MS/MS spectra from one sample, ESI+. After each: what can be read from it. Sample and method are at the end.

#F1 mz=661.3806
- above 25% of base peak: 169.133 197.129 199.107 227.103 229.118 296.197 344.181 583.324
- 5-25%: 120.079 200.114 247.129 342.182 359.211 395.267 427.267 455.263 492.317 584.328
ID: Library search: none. No formula scored well. Fragments with one fitting formula: 169.133 C9H17N2O+. RT 5.7 min.

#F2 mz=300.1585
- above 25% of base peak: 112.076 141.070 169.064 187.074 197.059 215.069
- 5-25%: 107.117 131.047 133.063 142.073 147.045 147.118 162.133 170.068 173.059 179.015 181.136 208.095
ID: Ion C18H22NO3+, likely [M+H]+ of C18H21NO3; structure open. Estimated probability 0.79. RT 6.9 min.

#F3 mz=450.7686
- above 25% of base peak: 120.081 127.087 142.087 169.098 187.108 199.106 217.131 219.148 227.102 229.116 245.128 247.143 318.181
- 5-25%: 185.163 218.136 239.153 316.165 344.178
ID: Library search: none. No formula scored well. Fragments with one fitting formula: 127.087 C6H11N2O+, 120.081 C8H10N+. Often a marker: 120.081 (phenylalanine immonium); isomers are possible. RT 5.2 min.

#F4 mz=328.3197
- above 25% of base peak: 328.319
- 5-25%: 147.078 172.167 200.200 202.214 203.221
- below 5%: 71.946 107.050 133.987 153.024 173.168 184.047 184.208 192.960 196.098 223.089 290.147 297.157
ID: Tentative composition C20H42NO2+. RT 5.1 min.

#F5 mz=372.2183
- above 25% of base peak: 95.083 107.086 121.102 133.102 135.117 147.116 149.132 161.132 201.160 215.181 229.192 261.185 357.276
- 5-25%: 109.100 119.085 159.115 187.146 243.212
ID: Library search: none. No formula scored well. Fragments with one fitting formula: 161.132 C12H17+, 147.116 C11H15+, 135.117 C10H15+. RT 7.6 min.

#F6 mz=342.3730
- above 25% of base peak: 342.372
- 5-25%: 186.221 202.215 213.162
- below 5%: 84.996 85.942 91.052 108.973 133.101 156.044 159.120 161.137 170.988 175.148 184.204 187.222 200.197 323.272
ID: Fragment formulas: 202.215 C12H28NO+, 186.221 C12H28N+, 184.204 C12H26N+. Tentative composition C22H48NO+. RT 8.1 min.

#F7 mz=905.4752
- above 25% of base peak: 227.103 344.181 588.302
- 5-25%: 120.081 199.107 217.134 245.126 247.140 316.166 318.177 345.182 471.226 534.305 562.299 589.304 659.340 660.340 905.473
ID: Tentatively CC(NC(=O)C(NC(=O)C(N)Cc1ccccc1)C(C)C)C(=O)N1CCCC1C(=O)NC(Cc1ccccc1)C(=O)N1CCCC1C(=O)NC(CCC(=O)O)C(=O)NC(C(=O)O)C(C)C or a related isomer (C46H64N8O11, [M+H]+). Likely class: Carboxylic acids and derivatives. Estimated probability 0.63. RT 5.2 min.
Possible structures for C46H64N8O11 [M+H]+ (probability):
CC(NC(=O)C(NC(=O)C(N)Cc1ccccc1)C(C)C)C(=O)N1CCCC1C(=O)NC(Cc1ccccc1)C(=O)N1CCCC1C(=O)NC(CCC(=O)O)C(=O)NC(C(=O)O)C(C)C (0.63)
something else (0.37)

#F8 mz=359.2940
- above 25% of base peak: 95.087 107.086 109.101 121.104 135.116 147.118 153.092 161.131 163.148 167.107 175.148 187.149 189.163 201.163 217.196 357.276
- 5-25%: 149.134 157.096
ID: Fragments: 135.116 C10H15+, 109.101 C8H13+. The ion is C24H39O2+. RT 8.0 min.

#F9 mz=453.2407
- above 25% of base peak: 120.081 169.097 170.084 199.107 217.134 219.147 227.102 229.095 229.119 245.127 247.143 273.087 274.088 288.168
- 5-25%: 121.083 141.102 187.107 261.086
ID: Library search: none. No formula scored well. Fragments with one fitting formula: 120.081 C8H10N+. Often a marker: 120.081 (phenylalanine immonium); isomers are possible. RT 5.2 min.

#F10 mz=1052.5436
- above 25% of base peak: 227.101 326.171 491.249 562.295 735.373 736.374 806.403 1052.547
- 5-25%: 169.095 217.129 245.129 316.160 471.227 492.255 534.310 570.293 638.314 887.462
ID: Fragments: 227.101 C10H15N2O4+, 217.129 C8H17N4O3+. Tentatively CC(NC(=O)C(NC(=O)C(N)Cc1ccccc1)C(C)C)C(=O)N1CCCC1C(=O)NC(Cc1ccccc1)C(=O)N1CCCC1C(=O)NC(CCC(=O)O)C(=O)NC(C(=O)NC(Cc1ccccc1)C(=O)O)C(C)C or a related isomer (C55H73N9O12, [M+H]+). Likely class: Carboxylic acids and derivatives. Estimated probability 0.64. RT 5.9 min.
Possible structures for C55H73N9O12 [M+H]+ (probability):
CC(NC(=O)C(NC(=O)C(N)Cc1ccccc1)C(C)C)C(=O)N1CCCC1C(=O)NC(Cc1ccccc1)C(=O)N1CCCC1C(=O)NC(CCC(=O)O)C(=O)NC(C(=O)NC(Cc1ccccc1)C(=O)O)C(C)C (0.64)
something else (0.36)

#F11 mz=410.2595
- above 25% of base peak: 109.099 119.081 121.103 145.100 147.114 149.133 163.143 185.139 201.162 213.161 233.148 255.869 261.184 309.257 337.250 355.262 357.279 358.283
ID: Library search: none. No formula scored well. Fragments with one fitting formula: 163.143 C7H19N2O2+, 149.133 C11H17+. RT 7.9 min.

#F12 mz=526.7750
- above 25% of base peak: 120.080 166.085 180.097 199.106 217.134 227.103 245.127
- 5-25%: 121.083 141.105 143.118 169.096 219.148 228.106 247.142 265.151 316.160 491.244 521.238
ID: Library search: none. No formula scored well. Fragments with one fitting formula: 143.118 C7H15N2O+, 120.080 C8H10N+. Often a marker: 120.080 (phenylalanine immonium); isomers are possible. RT 5.9 min.

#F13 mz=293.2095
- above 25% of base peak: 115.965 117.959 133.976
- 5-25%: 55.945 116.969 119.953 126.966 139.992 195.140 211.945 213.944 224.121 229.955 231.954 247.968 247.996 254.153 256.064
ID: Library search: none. No formula scored well. RT 15.3 min.

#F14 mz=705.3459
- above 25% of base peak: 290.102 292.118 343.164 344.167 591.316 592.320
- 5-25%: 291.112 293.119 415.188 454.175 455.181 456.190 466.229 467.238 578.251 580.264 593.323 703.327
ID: Tentative composition C38H49N4O9+. Another ion of the same compound would help confirm this. Estimated probability 0.55. RT 6.8 min.

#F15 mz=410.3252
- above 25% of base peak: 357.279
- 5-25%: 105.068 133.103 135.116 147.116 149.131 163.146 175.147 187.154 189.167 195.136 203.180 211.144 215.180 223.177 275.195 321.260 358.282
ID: The ion is C24H44NO4+. A better scan would help confirm this. RT 8.5 min.

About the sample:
Listed for the study as a whole: Homo sapiens, Rattus norvegicus
Acquired on: maXis
Preparation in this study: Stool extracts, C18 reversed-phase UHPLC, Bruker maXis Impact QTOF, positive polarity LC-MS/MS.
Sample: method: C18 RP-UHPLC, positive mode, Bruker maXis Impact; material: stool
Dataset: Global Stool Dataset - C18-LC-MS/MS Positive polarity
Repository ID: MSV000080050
